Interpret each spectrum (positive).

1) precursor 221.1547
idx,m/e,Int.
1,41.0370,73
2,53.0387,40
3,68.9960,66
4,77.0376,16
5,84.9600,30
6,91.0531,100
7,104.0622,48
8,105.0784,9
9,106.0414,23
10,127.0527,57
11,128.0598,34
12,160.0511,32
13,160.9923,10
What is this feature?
C14H21O2+; most likely C14H20O2 as [M+H]+. No structure assigned. Observed at 5.9 min.
Possible structures for C14H20O2 [M+H]+ (probability): CCCC(=O)OC(C)(C)Cc1ccccc1: 28%; Hexyl phenylacetate, CCCCCCOC(=O)Cc1ccccc1: 9%; 3-Phenylpropyl isovalerate, CC(C)CC(=O)OCCCc1ccccc1: 7%; 8-phenyloctanoic acid, O=C(O)CCCCCCCc1ccccc1: 3%; not listed: 53%
Annotated peaks: 53.0387: C4H5+; 68.9960: C3HO2+; 77.0376: C6H5+; 91.0531: C7H7+; 104.0622: C8H8+•; 106.0414: C7H6O+•

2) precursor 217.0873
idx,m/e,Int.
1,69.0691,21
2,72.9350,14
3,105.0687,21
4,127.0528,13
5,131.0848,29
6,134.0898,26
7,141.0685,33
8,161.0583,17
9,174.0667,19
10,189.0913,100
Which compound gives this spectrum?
Tentative composition C13H13O3+. Observed at 5.9 min.
Possible structures for C13H12O3 [M+H]+ (probability): CCC1=CC=C2OC=C(C=O)C(=O)C23CC13: 12%; 7-propan-2-ylidene-5H-cyclopenta[f][1,3]benzodioxol-6-one, CC(C)=C1C(=O)Cc2cc3c(cc21)OCO3: 5%; Cc1c2c(c(C)c3c1CC(=O)O3)CC(=O)C2: 4%; not listed: 79%
Annotated peaks: 69.0691: C5H9+; 105.0687: C8H9+; 127.0528: C10H7+; 131.0848: C10H11+; 141.0685: C11H9+; 161.0583: C10H9O2+; 174.0667: C11H10O2+•

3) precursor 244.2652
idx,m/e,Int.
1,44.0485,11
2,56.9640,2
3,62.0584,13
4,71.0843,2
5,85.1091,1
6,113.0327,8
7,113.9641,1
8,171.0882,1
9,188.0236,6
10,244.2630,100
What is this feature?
C15H34NO+; most likely C15H33NO as [M+H]+. No structure assigned. Observed at 6.0 min.

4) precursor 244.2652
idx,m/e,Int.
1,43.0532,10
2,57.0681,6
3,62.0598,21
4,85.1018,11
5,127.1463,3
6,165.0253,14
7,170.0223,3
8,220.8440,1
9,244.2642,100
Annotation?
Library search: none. No confident formula. By mass alone: 62.0598 C2H8NO+, 43.0532 C3H7+. Observed at 5.9 min.

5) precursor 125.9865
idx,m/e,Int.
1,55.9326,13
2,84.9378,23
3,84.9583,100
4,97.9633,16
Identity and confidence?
Likely inorganic or metal-containing ion. Observed at 6.1 min.

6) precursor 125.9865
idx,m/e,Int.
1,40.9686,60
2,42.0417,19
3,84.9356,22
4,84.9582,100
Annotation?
Likely inorganic or metal-containing ion. Observed at 5.9 min.

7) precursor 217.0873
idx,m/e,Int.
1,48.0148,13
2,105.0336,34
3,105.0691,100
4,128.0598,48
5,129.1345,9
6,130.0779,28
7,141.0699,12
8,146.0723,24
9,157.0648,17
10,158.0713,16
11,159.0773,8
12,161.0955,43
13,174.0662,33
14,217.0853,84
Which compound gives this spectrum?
C13H13O3+; most likely C13H12O3 as [M+H]+. No structure assigned. Observed at 5.8 min.
Possible structures for C13H12O3 [M+H]+ (probability): Phenethyl 2-furoate, O=C(OCCc1ccccc1)c1ccco1: 5%; 8-methoxy-2,3-dihydro-1H-cyclopenta[c]chromen-4-one, COc1ccc2oc(=O)c3c(c2c1)CCC3: 4%; COc1cc2c3c(cc(=O)oc3c1)CCC2: 3%; not listed: 88%
Annotated peaks: 105.0336: C7H5O+; 105.0691: C8H9+; 141.0699: C11H9+; 146.0723: C10H10O+•; 158.0713: C11H10O+•; 161.0955: C11H13O+; 174.0662: C11H10O2+•; 217.0853: precursor

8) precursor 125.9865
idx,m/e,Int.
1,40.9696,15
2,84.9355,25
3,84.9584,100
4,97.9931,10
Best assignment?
Likely inorganic or metal-containing ion. Observed at 5.9 min.

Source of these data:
Source: Aspergillus parvulus
MS platform: 6545 Q-TOF LC/MS
Strain: IBT 22039
Setting: agar plate screening
Medium: malt extract autolysate agar
Project: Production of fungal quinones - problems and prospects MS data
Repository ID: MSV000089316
